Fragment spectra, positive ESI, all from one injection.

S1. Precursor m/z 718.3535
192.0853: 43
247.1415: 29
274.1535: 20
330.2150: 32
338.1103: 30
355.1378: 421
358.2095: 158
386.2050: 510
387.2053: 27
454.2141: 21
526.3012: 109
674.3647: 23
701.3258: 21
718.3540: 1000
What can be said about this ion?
Ranked ion formulas (unconfirmed): C36H52N3O12+ (score 0.57, explains 100%). The first would be C36H51N3O12 as [M+H]+. If C36H52N3O12+: fragment formulas: 386.2050 C21H28N3O4+, 355.1378 C17H23O8+. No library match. RT = 354 s

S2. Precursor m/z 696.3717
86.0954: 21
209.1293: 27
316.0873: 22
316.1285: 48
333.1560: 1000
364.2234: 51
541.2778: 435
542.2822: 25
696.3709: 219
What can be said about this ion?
Ranked ion formulas (unconfirmed): C37H55NNaO10+ (score 0.16, explains 91%). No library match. RT = 355 s

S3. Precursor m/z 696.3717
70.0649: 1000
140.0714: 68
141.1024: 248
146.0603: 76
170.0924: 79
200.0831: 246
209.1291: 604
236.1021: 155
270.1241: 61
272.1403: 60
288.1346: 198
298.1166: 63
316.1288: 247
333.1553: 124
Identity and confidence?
Low-mass fragments fit 141.1024 C7H13N2O+, 70.0649 C4H8N+. No confident formula. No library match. RT = 355 s

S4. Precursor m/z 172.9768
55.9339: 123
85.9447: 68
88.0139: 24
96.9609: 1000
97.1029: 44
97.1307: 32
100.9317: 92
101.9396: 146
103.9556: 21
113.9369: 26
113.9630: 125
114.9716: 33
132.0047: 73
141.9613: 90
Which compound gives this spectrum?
Likely inorganic or metal-containing ion. (p = 0.80). RT = 356 s

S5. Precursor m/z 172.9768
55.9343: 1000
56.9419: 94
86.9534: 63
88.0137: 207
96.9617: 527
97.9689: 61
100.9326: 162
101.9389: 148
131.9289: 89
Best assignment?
Likely inorganic or metal-containing ion. (p = 0.80). RT = 356 s

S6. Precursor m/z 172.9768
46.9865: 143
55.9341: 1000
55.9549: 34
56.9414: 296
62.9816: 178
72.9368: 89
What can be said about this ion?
Likely inorganic or metal-containing ion. (p = 0.80). RT = 356 s

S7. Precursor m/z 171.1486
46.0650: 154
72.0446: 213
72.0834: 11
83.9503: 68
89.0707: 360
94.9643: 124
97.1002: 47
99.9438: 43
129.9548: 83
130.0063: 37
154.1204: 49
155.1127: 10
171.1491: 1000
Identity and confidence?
Ion C9H19N2O+, likely [M+H]+ of C9H18N2O; structure open. Likely class: Organic carbonic acids and derivatives. This scan alone may not settle the call. (p = 0.92). RT = 356 s.
Ranked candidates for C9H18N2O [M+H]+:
  3-Cyclohexyl-1,1-dimethylurea, CN(C)C(=O)NC1CCCCC1, p=35%
  something else, p=65%

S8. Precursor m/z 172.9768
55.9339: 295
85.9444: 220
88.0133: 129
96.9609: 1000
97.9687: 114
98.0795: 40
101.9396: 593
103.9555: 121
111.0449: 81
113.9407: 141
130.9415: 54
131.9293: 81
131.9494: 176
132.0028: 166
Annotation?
Likely inorganic or metal-containing ion. (p = 0.80). RT = 359 s

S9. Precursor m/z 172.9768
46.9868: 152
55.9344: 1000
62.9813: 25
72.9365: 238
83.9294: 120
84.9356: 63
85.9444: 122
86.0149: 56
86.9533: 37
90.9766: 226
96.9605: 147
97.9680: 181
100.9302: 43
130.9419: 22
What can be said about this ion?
Likely inorganic or metal-containing ion. (p = 0.80). RT = 359 s

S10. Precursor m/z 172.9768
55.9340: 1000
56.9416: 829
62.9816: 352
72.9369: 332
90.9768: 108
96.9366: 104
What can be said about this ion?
Likely inorganic or metal-containing ion. (p = 0.80). RT = 359 s

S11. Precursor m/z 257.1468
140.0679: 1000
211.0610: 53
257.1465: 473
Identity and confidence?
Best ion formula, uncertain: C10H22N2NaO4+. Likely class: Carboxylic acids and derivatives. (p = 0.72). RT = 359 s

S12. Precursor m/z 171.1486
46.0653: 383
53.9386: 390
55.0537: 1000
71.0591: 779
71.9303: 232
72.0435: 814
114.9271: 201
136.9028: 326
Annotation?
Ion C9H19N2O+, likely [M+H]+ of C9H18N2O; structure open. Likely class: Organic carbonic acids and derivatives. This scan alone may not settle the call. (p = 0.92). RT = 360 s.
Ranked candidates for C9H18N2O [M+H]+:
  3-Cyclohexyl-1,1-dimethylurea, CN(C)C(=O)NC1CCCCC1, p=35%
  something else, p=65%

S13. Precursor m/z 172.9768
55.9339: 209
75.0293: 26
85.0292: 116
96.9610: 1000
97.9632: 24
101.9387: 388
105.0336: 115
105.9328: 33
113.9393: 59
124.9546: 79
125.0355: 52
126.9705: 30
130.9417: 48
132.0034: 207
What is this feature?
Likely inorganic or metal-containing ion. (p = 0.80). RT = 360 s

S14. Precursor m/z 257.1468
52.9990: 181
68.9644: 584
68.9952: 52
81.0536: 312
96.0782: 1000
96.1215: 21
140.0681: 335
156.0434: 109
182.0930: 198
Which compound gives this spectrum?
Best ion formula, uncertain: C10H22N2NaO4+. This scan alone may not settle the call. (p = 0.81). RT = 362 s

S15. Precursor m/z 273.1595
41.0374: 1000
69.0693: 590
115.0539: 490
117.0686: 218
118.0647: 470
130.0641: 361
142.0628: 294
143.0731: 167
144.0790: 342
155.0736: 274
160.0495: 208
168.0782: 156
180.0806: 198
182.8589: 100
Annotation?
Ion C16H21N2O2+, likely [M+H]+ of C16H20N2O2; structure open. Likely class: Indoles and derivatives. This scan alone may not settle the call. (p = 0.92). RT = 363 s.
Ranked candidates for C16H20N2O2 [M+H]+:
  CC(C)=CCc1cccc2[nH]cc(CC(N)C(=O)O)c12, p=18%
  R-n-dmat, C=CC(C)(C)n1cc(CC(N)C(=O)O)c2ccccc21, p=11%
  2-amino-3-[1-(3-methylbut-2-enyl)indol-3-yl]propanoic acid, CC(C)=CCn1cc(CC(N)C(=O)O)c2ccccc21, p=4%
  7-(3-methylbut-2-enyl)-tryptophan, CC(C)=CCc1cccc2c(CC(N)C(=O)O)c[nH]c12, p=3%
  CC(C)=CCc1ccc2c(CC(N)C(=O)O)c[nH]c2c1, p=3%
  something else, p=61%

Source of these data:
Organism or sample type: Aspergillus section Flavi
Acquired on: Agilent Quadrupole Time-of-Flight LC/MS
This injection: material: agar culture plugs; medium: Czapek yeast agar (CYA); extract: isopropanol:ethyl acetate (1:3) with 1% formic acid; time: 7 days
Dataset: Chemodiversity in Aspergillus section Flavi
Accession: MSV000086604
